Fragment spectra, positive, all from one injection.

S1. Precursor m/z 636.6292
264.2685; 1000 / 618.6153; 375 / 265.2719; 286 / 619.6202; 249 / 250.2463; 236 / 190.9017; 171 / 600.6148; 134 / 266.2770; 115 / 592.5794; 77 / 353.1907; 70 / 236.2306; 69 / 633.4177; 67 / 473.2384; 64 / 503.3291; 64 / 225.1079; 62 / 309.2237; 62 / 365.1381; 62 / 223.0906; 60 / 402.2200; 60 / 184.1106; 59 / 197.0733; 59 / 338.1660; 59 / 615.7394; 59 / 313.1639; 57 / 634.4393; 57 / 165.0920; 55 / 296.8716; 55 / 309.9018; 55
Ion C41H82NO3+, likely [M+H]+ of C41H81NO3; structure open. Retention time: 840 s.
Peaks:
  618.6153 C41H80NO2+ (loss of H2O)
  264.2685 C18H34N+
  165.0920 C10H13O2+

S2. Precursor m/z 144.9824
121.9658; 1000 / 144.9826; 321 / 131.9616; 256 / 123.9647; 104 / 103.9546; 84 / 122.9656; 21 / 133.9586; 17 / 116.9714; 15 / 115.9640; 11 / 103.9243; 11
Likely inorganic or metal-containing ion. Retention time: 849 s.

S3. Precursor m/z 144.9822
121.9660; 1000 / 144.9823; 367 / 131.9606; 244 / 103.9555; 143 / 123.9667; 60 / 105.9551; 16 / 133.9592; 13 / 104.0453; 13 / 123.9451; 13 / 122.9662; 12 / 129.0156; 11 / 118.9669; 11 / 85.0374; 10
Likely inorganic or metal-containing ion. A better scan would help confirm this. Retention time: 850 s.

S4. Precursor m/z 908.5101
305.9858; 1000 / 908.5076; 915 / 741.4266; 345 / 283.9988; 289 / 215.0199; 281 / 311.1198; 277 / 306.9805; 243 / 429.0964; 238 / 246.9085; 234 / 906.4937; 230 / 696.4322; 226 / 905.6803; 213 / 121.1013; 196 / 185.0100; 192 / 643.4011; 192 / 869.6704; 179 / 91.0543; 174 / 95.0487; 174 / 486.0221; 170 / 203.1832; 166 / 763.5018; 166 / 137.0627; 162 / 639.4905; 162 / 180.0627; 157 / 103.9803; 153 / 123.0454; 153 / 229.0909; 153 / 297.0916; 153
Unassigned. Retention time: 851 s.

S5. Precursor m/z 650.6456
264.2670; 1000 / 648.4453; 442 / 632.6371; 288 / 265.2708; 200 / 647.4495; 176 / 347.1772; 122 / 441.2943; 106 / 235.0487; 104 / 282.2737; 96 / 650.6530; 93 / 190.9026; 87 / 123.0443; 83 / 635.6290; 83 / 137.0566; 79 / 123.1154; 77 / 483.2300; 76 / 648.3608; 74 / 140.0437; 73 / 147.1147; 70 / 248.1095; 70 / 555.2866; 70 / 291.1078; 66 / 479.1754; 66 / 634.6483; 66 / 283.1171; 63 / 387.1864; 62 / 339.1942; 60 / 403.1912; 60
Ion C42H84NO3+, likely [M+H]+ of C42H83NO3; structure open. Retention time: 845 s.
Peaks:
  632.6371 C42H82NO2+ (loss of H2O)
  264.2670 C18H34N+
  123.0443 C7H7O2+

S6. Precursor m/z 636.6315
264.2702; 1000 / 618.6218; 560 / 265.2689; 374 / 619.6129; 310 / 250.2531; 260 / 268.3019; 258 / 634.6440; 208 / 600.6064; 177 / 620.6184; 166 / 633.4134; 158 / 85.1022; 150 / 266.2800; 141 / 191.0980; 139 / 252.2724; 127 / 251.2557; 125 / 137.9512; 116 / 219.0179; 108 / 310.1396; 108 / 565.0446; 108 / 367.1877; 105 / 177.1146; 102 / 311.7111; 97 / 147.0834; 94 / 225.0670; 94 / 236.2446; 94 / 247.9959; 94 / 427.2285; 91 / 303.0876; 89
Ion C41H82NO3+, likely [M+H]+ of C41H81NO3; structure open. Retention time: 836 s.

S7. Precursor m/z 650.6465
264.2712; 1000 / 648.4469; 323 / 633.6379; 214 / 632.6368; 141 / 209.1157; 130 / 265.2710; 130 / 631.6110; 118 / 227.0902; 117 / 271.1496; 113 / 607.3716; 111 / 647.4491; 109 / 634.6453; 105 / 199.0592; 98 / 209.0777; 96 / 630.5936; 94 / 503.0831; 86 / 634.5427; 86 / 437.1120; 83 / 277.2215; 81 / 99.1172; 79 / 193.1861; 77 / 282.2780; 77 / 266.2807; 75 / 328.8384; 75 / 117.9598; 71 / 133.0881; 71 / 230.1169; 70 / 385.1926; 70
Ion formula C42H84NO3+; adduct and structure open. Retention time: 851 s.

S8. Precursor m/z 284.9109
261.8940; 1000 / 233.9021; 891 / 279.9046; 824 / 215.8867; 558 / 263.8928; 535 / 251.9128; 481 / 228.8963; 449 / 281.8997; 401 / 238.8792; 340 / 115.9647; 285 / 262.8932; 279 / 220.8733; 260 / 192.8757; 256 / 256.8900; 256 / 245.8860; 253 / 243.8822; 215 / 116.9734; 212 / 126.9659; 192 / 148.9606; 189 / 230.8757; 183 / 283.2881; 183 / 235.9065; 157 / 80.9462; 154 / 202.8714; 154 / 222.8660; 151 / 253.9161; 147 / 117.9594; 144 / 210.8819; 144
Likely inorganic or metal-containing ion. A better scan would help confirm this. Retention time: 849 s.

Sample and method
Species: Homo sapiens
MS platform: maXis 4G
Preparation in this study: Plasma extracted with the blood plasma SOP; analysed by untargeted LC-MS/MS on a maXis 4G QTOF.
Material: blood plasma
Clinical group: healthy
Study: Nobel twin study blood plasma
Accession: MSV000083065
